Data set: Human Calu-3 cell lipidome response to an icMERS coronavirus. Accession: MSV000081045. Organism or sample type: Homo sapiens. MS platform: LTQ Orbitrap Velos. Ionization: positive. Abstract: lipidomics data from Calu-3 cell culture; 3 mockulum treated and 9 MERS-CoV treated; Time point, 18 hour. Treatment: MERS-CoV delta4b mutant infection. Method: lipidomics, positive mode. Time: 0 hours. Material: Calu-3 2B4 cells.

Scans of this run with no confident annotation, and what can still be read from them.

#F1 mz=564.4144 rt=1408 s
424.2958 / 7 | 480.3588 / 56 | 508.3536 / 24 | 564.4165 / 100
Best ion formula, uncertain: C35H54N3O3+. Confidence 0.52.
Peak assignments: m/z 564.4165 C35H54N3O3+ precursor; m/z 508.3536 C31H46N3O3+ (C4H8 lost); m/z 480.3588 C30H46N3O2+ (C5H8O lost); m/z 424.2958 C26H38N3O2+

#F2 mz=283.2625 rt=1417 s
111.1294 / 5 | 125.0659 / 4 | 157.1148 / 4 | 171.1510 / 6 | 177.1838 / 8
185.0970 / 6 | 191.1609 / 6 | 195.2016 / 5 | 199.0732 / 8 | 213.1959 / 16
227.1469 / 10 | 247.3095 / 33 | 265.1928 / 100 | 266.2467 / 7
Best ion formula, uncertain: C18H35O2+. Some main peaks are unassigned, so the spectrum may be mixed.

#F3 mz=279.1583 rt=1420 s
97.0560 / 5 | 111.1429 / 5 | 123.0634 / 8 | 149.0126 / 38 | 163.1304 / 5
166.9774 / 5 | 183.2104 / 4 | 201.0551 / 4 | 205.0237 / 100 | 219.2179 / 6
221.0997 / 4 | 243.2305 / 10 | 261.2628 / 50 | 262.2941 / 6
The ion is C16H23O4+. This scan alone may not settle the call. Some main peaks are unassigned, so the spectrum may be mixed.

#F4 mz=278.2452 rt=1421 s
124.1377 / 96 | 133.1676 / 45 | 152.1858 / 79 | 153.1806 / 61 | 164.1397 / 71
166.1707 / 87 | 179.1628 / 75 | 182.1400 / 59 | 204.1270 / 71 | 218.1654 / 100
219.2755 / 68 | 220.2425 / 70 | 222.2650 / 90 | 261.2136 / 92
Best ion formula, uncertain: C16H33NNaO+. Another ion of the same compound would help confirm this. Some main peaks are unassigned, so the spectrum may be mixed.

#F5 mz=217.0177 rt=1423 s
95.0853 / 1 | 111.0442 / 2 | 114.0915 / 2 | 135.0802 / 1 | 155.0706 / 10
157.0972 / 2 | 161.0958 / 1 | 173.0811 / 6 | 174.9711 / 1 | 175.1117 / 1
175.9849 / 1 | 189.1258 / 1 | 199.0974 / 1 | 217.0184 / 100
Low-mass fragments fit 111.0442 C6H7O2+.

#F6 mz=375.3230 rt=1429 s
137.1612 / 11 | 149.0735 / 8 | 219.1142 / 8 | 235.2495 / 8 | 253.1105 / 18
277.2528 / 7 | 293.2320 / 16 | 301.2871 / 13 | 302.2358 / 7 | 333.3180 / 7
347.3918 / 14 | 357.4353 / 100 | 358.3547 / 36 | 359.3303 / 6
The ion is C23H44NaO2+. Another ion of the same compound would help confirm this. Some main peaks are unassigned, so the spectrum may be mixed.

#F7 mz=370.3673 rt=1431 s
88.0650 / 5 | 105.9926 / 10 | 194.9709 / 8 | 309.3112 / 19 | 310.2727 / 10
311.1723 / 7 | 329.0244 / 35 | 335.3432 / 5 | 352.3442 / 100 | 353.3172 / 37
Best ion formula, uncertain: C23H48NO2+. Some main peaks are unassigned, so the spectrum may be mixed.

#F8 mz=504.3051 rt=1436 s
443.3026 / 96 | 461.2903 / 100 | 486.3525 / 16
The ion is C23H48NNaO7P+. This scan alone may not settle the call.

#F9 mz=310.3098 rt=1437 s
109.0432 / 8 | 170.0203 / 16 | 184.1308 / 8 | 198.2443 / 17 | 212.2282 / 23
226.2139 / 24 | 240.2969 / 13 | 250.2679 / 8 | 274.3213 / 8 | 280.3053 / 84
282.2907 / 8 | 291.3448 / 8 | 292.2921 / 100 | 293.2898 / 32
Best ion formula, uncertain: C20H40NO+. Some main peaks are unassigned, so the spectrum may be mixed.

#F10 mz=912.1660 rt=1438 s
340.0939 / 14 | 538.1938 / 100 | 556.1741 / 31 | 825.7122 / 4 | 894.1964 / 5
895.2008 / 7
Tentatively 3-Hydroxy-3-methylglutaryl-CoA, CC(O)(CC(=O)O)CC(=O)SCCNC(=O)CCNC(=O)C(O)C(C)(C)COP(=O)(O)OP(=O)(O)OCC1OC(n2cnc3c(N)ncnc32)C(O)C1OP(=O)(O)O (C27H44N7O20P3S, [M+H]+). This scan alone may not settle the call. Confidence 0.51.
Possible structures for C27H44N7O20P3S [M+H]+ (probability): 3-Hydroxy-3-methylglutaryl-CoA, CC(O)(CC(=O)O)CC(=O)SCCNC(=O)CCNC(=O)C(O)C(C)(C)COP(=O)(O)OP(=O)(O)OCC1OC(n2cnc3c(N)ncnc32)C(O)C1OP(=O)(O)O: 0.51; 3-Hydroxyadipyl-CoA, CC(C)(COP(=O)(O)OP(=O)(O)OCC1OC(n2cnc3c(N)ncnc32)C(O)C1OP(=O)(O)O)C(O)C(=O)NCCC(=O)NCCSC(=O)CC(O)CCC(=O)O: 0.07; 2-hydroxyadipoyl-CoA, CC(C)(COP(=O)(O)OP(=O)(O)OCC1OC(n2cnc3c(N)ncnc32)C(O)C1OP(=O)(O)O)C(O)C(=O)NCCC(=O)NCCSC(=O)C(O)CCCC(=O)O: 0.03; CC(O)(CCC(=O)SCCNC(=O)CCNC(=O)C(O)C(C)(C)COP(=O)(O)OP(=O)(O)OCC1OC(n2cnc3c(N)ncnc32)C(O)C1OP(=O)(O)O)C(=O)O: 0.03; other: 0.36

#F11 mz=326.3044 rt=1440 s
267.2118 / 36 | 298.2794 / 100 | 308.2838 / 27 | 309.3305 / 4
Best ion formula, uncertain: C20H40NO2+. Some main peaks are unassigned, so the spectrum may be mixed.

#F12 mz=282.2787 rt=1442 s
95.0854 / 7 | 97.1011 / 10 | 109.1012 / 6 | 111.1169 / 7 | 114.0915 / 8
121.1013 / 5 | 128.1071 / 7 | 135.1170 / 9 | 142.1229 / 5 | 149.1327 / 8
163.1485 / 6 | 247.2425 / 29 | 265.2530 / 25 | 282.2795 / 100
Tentatively the lipid FA 18:1 amide (C18H35NO, [M+H]+). Confidence 0.61.
Peak assignments: m/z 282.2795 C18H36NO+ precursor; m/z 265.2530 C18H33O+ (NH3 lost); m/z 247.2425 C18H31+ (H2O + NH3 lost); m/z 149.1327 C11H17+; m/z 142.1229 C8H16NO+; m/z 135.1170 C10H15+; m/z 128.1071 C7H14NO+; m/z 121.1013 C9H13+; m/z 114.0915 C6H12NO+; m/z 111.1169 C8H15+; m/z 109.1012 C8H13+; m/z 97.1011 C7H13+; m/z 95.0854 C7H11+

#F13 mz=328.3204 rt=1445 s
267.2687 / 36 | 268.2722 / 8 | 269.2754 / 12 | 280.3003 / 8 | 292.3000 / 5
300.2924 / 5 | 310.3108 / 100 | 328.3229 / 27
Tentatively NAE 18:0, CCCCCCCCCCCCCCCCCC(=O)NCCO or a related isomer (C20H41NO2, [M+H]+). Confidence 0.55.
Peak assignments: m/z 328.3229 C20H42NO2+ precursor; m/z 310.3108 C20H40NO+ (H2O lost); m/z 292.3000 C20H38N+ (2 H2O lost); m/z 280.3003 C19H38N+ (CH4O2 lost); m/z 267.2687 C18H35O+ (C2H7NO lost)
Possible structures for C20H41NO2 [M+H]+ (probability): NAE 18:0, CCCCCCCCCCCCCCCCCC(=O)NCCO: 0.17; N-(hydroxymethyl)-N-methyloctadecanamide, CCCCCCCCCCCCCCCCCC(=O)N(C)CO: 0.07; other: 0.76

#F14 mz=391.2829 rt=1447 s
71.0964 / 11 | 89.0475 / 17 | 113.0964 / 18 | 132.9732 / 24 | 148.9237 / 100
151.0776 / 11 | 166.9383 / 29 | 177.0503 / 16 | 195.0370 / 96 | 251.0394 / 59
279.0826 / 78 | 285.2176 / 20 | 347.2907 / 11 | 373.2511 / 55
The ion is C24H39O4+. This scan alone may not settle the call. Some main peaks are unassigned, so the spectrum may be mixed.

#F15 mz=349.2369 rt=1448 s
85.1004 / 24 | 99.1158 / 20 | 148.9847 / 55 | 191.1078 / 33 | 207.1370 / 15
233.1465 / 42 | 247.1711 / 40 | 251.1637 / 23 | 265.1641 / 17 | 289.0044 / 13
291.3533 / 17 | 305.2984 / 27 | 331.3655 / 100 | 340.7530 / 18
Best ion formula, uncertain: C21H33O4+. This scan alone may not settle the call. Some main peaks are unassigned, so the spectrum may be mixed.

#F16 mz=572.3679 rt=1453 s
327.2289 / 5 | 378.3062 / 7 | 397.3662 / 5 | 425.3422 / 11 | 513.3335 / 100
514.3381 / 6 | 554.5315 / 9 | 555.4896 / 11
Tentatively the lipid LPC 20:1 (C28H56NO7P, [M+Na]+). Another ion of the same compound would help confirm this. Confidence 0.52.
Peak assignments: m/z 397.3662 C25H49O3+; m/z 327.2289 C15H36O5P+

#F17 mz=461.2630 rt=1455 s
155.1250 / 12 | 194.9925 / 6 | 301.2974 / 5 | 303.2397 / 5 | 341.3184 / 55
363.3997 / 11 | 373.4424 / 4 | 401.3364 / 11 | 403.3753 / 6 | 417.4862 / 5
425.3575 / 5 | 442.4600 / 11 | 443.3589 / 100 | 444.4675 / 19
The ion is C21H43NaO7P+. This scan alone may not settle the call. Some main peaks are unassigned, so the spectrum may be mixed.

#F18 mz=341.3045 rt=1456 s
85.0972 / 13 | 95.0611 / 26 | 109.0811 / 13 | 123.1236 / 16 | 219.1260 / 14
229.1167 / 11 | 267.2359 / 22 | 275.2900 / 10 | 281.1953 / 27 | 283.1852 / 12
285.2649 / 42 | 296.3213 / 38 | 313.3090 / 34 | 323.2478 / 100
Best ion formula, uncertain: C21H41O3+. Some main peaks are unassigned, so the spectrum may be mixed.

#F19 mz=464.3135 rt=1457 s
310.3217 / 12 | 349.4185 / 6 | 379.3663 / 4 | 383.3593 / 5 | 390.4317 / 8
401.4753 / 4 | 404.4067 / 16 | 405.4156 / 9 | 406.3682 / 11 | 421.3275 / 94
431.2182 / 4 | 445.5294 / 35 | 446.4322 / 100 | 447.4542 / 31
Best ion formula, uncertain: C23H47NO6P+. This scan alone may not settle the call. Some main peaks are unassigned, so the spectrum may be mixed.

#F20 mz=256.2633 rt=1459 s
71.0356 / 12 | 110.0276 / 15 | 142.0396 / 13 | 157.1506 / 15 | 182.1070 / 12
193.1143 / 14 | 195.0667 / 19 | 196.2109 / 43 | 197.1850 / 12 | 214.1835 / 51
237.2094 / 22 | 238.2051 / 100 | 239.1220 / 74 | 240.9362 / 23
Best ion formula, uncertain: C16H34NO+. This scan alone may not settle the call. Some main peaks are unassigned, so the spectrum may be mixed.

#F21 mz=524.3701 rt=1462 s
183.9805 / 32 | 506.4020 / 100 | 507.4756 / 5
The ion is C26H55NO7P+. Some main peaks are unassigned, so the spectrum may be mixed.

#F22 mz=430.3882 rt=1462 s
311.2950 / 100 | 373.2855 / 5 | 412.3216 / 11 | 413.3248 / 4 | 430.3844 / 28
Best ion formula, uncertain: C25H52NO4+. This scan alone may not settle the call. Confidence 0.86.
Peak assignments: m/z 311.2950 C20H39O2+

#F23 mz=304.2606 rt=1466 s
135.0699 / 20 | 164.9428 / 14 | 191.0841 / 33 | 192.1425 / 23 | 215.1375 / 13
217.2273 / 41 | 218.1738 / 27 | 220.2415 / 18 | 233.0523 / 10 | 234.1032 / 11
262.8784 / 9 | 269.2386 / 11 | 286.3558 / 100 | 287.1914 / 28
The ion is C18H35NNaO+. Another ion of the same compound would help confirm this. Some main peaks are unassigned, so the spectrum may be mixed.

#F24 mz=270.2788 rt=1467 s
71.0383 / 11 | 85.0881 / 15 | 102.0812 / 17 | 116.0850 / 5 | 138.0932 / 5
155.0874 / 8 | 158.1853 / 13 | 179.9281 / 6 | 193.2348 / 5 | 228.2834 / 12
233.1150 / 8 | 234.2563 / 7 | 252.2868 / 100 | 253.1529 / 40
Best ion formula, uncertain: C17H36NO+. This scan alone may not settle the call. Some main peaks are unassigned, so the spectrum may be mixed.

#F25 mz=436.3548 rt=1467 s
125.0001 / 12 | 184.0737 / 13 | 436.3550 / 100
Ion C23H51NO4P+, likely [M+H]+ of C23H50NO4P; structure open. Confidence 0.82.
Peak assignments: m/z 436.3550 C23H51NO4P+ precursor; m/z 184.0737 C5H15NO4P+; m/z 125.0001 C2H6O4P+
Possible structures (probability): 2-[hydroxy(octadecoxy)phosphoryl]oxyethyl-trimethylazanium, CCCCCCCCCCCCCCCCCCOP(=O)([O-])OCC[N+](C)(C)C as [M+H]+: 0.48; CCCCCCCCCCCCCCCCC(C)OP(=O)(O)OCC[N+](C)(C)C as [M+H]+: 0.05; other: 0.47

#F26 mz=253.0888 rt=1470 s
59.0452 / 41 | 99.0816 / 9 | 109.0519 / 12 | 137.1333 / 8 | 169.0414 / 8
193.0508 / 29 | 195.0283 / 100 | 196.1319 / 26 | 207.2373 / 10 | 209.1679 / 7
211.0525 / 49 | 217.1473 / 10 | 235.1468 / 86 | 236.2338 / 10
Not annotated.

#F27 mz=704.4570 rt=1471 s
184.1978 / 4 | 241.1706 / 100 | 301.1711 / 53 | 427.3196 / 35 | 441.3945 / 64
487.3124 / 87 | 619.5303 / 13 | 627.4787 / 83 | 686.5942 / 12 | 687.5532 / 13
Best ion formula, uncertain: C36H66NO12+. This scan alone may not settle the call. Some main peaks are unassigned, so the spectrum may be mixed.

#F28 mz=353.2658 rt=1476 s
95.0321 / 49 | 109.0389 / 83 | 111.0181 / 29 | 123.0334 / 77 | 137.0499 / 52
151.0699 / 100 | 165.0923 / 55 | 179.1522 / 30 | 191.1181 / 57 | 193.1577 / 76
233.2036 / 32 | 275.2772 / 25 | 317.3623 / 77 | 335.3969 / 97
Not annotated.

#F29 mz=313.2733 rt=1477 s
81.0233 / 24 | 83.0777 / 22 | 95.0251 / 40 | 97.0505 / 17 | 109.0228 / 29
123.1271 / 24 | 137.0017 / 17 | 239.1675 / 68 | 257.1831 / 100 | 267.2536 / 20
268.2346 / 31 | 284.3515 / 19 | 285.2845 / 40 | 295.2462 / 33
The ion is C19H37O3+. This scan alone may not settle the call. Some main peaks are unassigned, so the spectrum may be mixed.
